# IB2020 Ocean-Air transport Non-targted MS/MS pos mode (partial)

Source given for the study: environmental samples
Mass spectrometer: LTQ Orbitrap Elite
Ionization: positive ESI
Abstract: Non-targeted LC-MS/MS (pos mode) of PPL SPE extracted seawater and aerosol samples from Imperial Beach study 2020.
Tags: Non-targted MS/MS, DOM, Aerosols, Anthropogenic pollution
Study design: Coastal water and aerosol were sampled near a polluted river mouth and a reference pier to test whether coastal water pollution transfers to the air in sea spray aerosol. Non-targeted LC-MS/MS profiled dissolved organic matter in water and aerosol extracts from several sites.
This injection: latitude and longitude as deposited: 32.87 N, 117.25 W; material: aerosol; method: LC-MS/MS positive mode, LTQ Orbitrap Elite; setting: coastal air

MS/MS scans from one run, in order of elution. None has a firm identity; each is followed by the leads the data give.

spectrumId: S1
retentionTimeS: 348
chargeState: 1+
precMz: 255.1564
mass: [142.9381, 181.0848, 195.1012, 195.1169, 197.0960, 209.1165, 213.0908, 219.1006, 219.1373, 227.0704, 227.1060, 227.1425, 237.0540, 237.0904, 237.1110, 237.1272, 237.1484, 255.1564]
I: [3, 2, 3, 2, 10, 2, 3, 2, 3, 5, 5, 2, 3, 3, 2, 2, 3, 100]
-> Tentative composition C12H24NaO4+. The call may need more than this one scan.

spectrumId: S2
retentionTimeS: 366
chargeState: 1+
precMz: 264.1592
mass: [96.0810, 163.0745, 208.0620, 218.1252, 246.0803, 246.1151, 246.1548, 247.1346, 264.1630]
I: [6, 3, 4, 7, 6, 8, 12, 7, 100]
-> Tentative composition C15H22NO3+.

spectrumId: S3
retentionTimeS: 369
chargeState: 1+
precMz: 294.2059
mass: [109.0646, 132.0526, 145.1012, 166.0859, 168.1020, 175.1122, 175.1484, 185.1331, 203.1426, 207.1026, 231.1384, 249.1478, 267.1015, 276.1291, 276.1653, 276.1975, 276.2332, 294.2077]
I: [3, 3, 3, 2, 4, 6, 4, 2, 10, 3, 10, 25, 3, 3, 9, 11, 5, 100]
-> Likely formula C17H27NO3 ([M+H]+, ion C17H28NO3+). Confidence 0.79.
Assigned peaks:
m/z 109.0646 C7H9O+
m/z 145.1012 C11H13+
m/z 166.0859 C9H12NO2+
m/z 168.1020 C9H14NO2+
m/z 175.1122 C12H15O+
m/z 175.1484 C13H19+
m/z 185.1331 C14H17+
m/z 203.1426 C14H19O+
m/z 231.1384 C15H19O2+
m/z 249.1478 C15H21O3+
m/z 294.2077 C17H28NO3+ precursor
Possible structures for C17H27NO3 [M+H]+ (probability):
Nobilonine, CC(C)C1C2OC(=O)C1C1CCC(CN(C)C)C1(C)C2=O, p=0.06
CC(C)C1C(=O)C2OC(=O)C1C1CCC(CN(C)C)C21C, p=0.04
none of these, p=0.90

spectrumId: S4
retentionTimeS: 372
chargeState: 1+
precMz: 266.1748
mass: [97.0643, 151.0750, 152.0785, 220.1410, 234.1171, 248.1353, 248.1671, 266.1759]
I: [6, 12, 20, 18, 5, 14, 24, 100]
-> Tentative composition C15H24NO3+.

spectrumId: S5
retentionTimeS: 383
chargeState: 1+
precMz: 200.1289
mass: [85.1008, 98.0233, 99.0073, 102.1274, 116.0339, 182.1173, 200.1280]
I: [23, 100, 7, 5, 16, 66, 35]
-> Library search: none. No confident formula. Precursor loses H2O to 182.1173. By mass alone: 116.0339 C4H6NO3+, 102.1274 C6H16N+, 99.0073 C4H3O3+, 98.0233 C4H4NO2+, 85.1008 C6H13+.

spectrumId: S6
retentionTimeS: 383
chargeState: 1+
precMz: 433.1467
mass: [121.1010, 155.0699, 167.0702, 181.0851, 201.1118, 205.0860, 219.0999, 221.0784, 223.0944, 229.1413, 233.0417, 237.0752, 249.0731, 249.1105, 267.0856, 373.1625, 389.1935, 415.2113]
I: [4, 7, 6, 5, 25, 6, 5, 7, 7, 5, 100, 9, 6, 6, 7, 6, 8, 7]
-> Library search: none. No confident formula. By mass alone: 167.0702 C9H11O3+, 155.0699 C8H11O3+.

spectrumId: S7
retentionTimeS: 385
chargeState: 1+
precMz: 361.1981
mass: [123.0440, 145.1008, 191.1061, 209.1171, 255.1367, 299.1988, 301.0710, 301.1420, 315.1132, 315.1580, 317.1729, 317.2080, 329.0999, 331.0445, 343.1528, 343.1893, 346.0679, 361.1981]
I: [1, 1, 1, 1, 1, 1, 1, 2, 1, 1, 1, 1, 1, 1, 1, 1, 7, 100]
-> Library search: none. No confident formula. Precursor loses CO2 to 317.2080. By mass alone: 145.1008 C11H13+, 123.0440 C7H7O2+.

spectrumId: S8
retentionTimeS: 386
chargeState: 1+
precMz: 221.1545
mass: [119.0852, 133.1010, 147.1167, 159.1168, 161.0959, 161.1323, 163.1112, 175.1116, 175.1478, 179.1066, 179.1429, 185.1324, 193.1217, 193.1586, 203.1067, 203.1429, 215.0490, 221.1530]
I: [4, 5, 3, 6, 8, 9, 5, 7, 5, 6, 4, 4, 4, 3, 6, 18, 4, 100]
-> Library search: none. No confident formula. Precursor loses H2O to 203.1429, C3H6 to 179.1066, C2H6O to 175.1116, C2H4O2 to 161.1323. By mass alone: 163.1112 C11H15O+, 161.1323 C12H17+, 159.1168 C12H15+, 147.1167 C11H15+, 133.1010 C10H13+, 119.0852 C9H11+.
